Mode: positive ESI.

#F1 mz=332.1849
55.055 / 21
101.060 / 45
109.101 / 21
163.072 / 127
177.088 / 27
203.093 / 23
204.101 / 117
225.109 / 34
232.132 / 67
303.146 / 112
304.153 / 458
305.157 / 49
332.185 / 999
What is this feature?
Ion formula probably C19H26NO4+. Retention 3.4 min.
Peak formulas, by exact mass: 332.185 C19H26NO4+ precursor; 304.153 C17H22NO4+ (C2H4 lost); 303.146 C17H21NO4+•; 232.132 C14H18NO2+; 204.101 C12H14NO2+; 109.101 C8H13+; 101.060 C5H9O2+; 55.055 C4H7+

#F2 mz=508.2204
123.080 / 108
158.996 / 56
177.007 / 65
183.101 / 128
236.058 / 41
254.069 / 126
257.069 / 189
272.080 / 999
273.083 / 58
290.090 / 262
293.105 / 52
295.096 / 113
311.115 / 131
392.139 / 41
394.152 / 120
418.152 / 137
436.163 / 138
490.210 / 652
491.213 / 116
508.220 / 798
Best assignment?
Neutral losses: H2O to 490.210. Low-mass fragments fit 123.080 C8H11O+. Retention 4.2 min.

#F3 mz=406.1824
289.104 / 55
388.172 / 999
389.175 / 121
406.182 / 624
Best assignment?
Neutral losses: H2O to 388.172. Retention 4.2 min.

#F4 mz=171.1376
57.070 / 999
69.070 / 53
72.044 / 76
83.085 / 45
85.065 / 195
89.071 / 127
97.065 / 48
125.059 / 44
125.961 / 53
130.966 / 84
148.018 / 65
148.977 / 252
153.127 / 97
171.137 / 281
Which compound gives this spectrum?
Likely formula C10H18O2 ([M+H]+, ion C10H19O2+). This scan alone may not settle the call. Retention 3.2 min.
Peak formulas, by exact mass: 171.137 C10H19O2+ precursor; 153.127 C10H17O+ (H2O lost); 97.065 C6H9O+ (C4H10O lost); 85.065 C5H9O+ (C5H10O lost); 83.085 C6H11+ (C4H8O2 lost); 69.070 C5H9+; 57.070 C4H9+

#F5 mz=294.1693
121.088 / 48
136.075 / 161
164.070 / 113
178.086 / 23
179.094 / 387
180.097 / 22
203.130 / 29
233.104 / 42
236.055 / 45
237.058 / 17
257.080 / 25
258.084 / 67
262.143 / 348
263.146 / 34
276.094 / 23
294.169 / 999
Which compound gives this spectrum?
Ion formula probably C16H24NO4+. Retention 3.5 min.
Peak formulas, by exact mass: 294.169 C16H24NO4+ precursor; 262.143 C15H20NO3+ (CH4O lost); 233.104 C13H15NO3+•; 179.094 C10H13NO2+•; 178.086 C10H12NO2+; 164.070 C9H10NO2+; 136.075 C8H10NO+; 121.088 C8H11N+•

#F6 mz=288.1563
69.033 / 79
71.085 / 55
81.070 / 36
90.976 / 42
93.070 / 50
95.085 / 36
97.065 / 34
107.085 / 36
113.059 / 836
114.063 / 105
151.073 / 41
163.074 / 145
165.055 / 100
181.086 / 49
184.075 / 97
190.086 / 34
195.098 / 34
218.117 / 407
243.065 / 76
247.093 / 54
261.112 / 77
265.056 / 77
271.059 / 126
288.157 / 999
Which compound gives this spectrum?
Low-mass fragments fit 113.059 C6H9O2+, 93.070 C7H9+, 71.085 C5H11+, 69.033 C4H5O+. Retention 4.0 min.

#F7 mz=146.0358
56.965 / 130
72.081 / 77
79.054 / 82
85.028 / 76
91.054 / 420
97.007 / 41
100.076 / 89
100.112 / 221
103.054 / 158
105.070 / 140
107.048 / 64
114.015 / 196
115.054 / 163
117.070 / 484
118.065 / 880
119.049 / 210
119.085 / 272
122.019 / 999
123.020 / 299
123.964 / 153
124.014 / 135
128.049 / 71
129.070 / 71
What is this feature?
Low-mass fragments fit 79.054 C6H7+. Retention 2.6 min.

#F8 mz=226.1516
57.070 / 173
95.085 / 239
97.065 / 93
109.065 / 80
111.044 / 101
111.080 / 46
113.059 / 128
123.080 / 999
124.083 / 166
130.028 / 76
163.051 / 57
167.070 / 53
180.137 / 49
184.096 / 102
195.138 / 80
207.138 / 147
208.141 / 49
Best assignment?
Low-mass fragments fit 57.070 C4H9+. Retention 4.1 min.

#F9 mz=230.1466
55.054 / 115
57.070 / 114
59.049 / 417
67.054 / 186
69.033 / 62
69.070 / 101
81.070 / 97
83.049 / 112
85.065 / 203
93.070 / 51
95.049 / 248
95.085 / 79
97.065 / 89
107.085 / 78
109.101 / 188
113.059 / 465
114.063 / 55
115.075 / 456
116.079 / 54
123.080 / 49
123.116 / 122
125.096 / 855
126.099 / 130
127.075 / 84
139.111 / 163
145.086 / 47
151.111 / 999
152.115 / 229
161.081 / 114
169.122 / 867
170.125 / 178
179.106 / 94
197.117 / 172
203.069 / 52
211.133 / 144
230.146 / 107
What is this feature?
Likely formula C12H20O4 ([M+H]+, ion C12H21O4+). What was isolated is the M+1 isotope of that ion. Retention 3.6 min.

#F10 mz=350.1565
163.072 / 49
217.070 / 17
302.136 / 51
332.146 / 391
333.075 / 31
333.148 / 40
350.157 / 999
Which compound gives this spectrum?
Ion formula probably C16H25NNaO6+. Retention 3.8 min.
Peak formulas, by exact mass: 350.157 C16H25NNaO6+ precursor; 332.146 C16H23NNaO5+ (H2O lost); 302.136 C15H21NNaO4+ (CH4O2 lost); 217.070 C9H13O6+; 163.072 C8H12NaO2+

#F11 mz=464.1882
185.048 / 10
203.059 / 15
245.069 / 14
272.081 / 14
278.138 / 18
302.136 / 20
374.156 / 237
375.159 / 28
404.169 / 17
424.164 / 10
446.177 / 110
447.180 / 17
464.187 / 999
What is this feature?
Ion formula probably C21H31NNaO9+. Retention 3.8 min.
Peak formulas, by exact mass: 464.187 C21H31NNaO9+ precursor; 446.177 C21H29NNaO8+ (H2O lost); 404.169 C21H26NO7+ (H5NaO2 lost); 374.156 C18H25NNaO6+ (C3H6O3 lost); 302.136 C15H21NNaO4+; 278.138 C15H20NO4+

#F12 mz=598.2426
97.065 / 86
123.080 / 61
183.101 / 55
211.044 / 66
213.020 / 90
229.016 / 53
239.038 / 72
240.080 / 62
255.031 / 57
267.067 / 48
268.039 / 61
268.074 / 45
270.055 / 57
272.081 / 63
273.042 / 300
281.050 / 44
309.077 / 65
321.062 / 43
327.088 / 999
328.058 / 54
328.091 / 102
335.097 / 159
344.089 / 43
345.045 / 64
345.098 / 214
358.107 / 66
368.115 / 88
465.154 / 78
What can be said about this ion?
Low-mass fragments fit 123.080 C8H11O+, 97.065 C6H9O+. Retention 4.3 min.

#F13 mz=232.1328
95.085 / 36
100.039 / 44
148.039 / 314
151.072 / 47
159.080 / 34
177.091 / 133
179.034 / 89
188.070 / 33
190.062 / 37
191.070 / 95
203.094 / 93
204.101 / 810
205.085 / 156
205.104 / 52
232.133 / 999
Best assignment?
Likely formula C14H17NO2 ([M+H]+, ion C14H18NO2+). This scan alone may not settle the call. Retention 3.1 min.
Peak formulas, by exact mass: 232.133 C14H18NO2+ precursor; 204.101 C12H14NO2+ (C2H4 lost); 203.094 C12H13NO2+•; 188.070 C11H10NO2+ (C3H8 lost); 177.091 C11H13O2+ (C3H5N lost); 159.080 C11H11O+ (C3H7NO lost); 148.039 C8H6NO2+ (C6H12 lost); 100.039 C4H6NO2+; 95.085 C7H11+

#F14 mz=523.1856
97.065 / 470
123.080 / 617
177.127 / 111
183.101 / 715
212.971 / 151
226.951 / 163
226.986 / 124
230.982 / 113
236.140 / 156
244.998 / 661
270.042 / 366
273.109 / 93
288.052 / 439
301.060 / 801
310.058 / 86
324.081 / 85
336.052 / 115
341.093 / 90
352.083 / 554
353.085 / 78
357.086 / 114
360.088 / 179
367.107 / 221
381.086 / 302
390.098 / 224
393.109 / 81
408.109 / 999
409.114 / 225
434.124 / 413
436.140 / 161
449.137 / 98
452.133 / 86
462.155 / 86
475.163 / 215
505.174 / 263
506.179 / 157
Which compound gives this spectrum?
Neutral losses: H2O to 505.174. Low-mass fragments fit 123.080 C8H11O+, 97.065 C6H9O+. Retention 4.2 min.

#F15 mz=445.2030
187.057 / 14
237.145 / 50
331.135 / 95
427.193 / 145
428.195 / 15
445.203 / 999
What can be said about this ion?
Ion formula probably C19H34NaO10+. Retention 3.1 min.
Peak formulas, by exact mass: 445.203 C19H34NaO10+ precursor; 427.193 C19H32NaO9+ (H2O lost); 331.135 C13H24NaO8+; 237.145 C12H22NaO3+; 187.057 C6H12NaO5+

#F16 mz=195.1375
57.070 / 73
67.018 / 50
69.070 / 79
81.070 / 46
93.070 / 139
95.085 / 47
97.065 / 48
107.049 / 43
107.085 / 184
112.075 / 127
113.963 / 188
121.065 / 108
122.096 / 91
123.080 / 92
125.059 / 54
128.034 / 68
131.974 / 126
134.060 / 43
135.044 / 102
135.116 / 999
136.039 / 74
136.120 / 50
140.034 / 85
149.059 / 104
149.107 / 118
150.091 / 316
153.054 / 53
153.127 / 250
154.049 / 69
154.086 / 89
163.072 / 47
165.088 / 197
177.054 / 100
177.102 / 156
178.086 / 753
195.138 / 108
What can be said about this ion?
The ion is C12H19O2+. Retention 2.9 min.

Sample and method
Organism or sample type: Alternaria
MS platform: Q Exactive
This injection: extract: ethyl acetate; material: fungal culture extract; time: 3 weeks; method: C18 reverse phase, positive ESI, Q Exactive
Study: Chemical and Genetic Fungal Diversity
